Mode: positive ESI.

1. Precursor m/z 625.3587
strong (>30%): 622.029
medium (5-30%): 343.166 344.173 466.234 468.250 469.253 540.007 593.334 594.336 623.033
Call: Ion formula probably C34H49N4O7+. A better scan would help confirm this. Much of the strong signal is not assigned to this ion. It comes off at 4.5 min.

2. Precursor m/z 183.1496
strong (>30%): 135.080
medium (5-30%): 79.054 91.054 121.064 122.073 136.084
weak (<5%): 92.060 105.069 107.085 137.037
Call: Low-mass fragments fit 79.054 C6H7+. Ranked ion formulas (unconfirmed): C10H19N2O+ (score 0.10, explains 35%). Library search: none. It comes off at 4.7 min.

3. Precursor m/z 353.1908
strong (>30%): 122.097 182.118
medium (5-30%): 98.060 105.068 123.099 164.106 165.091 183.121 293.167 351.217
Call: Low-mass fragments fit 122.097 C8H12N+. Formula: undetermined. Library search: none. It comes off at 5.0 min.

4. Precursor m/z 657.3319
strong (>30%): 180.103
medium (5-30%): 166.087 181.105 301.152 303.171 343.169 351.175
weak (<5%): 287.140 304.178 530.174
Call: Formula: undetermined. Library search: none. It comes off at 5.0 min.

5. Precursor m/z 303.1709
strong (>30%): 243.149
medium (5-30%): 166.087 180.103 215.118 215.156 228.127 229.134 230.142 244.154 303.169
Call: Tentatively CCC1=C(C)C(=O)NC1=Cc1[nH]c(C)c(CCC(=O)O)c1C or a related isomer (C17H22N2O3, [M+H]+). (p = 0.51). It comes off at 5.3 min.
Candidates for C17H22N2O3 [M+H]+, with the chance of each: 0.20 CCC1=C(C)C(=O)NC1=Cc1[nH]c(C)c(CCC(=O)O)c1C | 0.04 CCC1=C(CC)C(=Cc2[nH]cc(CCC(=O)O)c2C)NC1=O | 0.03 CCC1=C(C)C(=O)NC1=Cc1cc(C)c(CCCC(=O)O)[nH]1 | 0.73 not listed
Peaks: 303.169 precursor | 243.149 C15H19N2O+ (C2H4O2 lost) | 230.142 C14H18N2O+• | 229.134 C14H17N2O+ (C3H6O2 lost) | 215.118 C13H15N2O+ (C4H8O2 lost) | 180.103 C10H14NO2+ (C7H9NO lost) | 166.087 C9H12NO2+ (C8H11NO lost)

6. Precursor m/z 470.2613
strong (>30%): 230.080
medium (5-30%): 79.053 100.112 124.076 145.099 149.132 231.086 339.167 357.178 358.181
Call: Ion C24H37N3NaO5+, likely [M+Na]+ of C24H37N3O5; structure open. Likely class: Carboxylic acids and derivatives. (p = 0.88). It comes off at 5.4 min.
Peaks: 357.178 C18H26N2NaO4+ (C6H11NO lost) | 339.167 C18H24N2NaO3+ (C6H13NO2 lost) | 230.080 C11H13NNaO3+ | 149.132 C11H17+ | 124.076 C7H10NO+ | 100.112 C6H14N+

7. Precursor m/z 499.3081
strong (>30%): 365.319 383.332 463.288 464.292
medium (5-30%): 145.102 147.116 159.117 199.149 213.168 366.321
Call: Ion formula probably C27H47O6S+. (p = 0.76). It comes off at 5.5 min.
Peaks: 463.288 C27H43O4S+ (2 H2O lost) | 213.168 C13H25S+ | 199.149 C15H19+ | 159.117 C12H15+ | 147.116 C11H15+ | 145.102 C11H13+

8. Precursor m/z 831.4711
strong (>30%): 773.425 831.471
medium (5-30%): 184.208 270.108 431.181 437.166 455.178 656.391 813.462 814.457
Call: Losses from the precursor: H2O to 813.462. Formula: undetermined. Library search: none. It comes off at 5.6 min.

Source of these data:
Organism or sample type: Kyphosus
Instrument: maXis
Preparation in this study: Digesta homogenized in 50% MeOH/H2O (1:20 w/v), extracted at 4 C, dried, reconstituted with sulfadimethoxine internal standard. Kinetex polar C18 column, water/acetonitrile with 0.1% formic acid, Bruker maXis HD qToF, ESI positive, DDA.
Material: gut digesta
Method: polar C18, ESI positive, DDA, maXis HD
Extract: 50% MeOH/H2O
Gut section: hindgut 1
Data set: Fishgut Samples from Kona June 2019
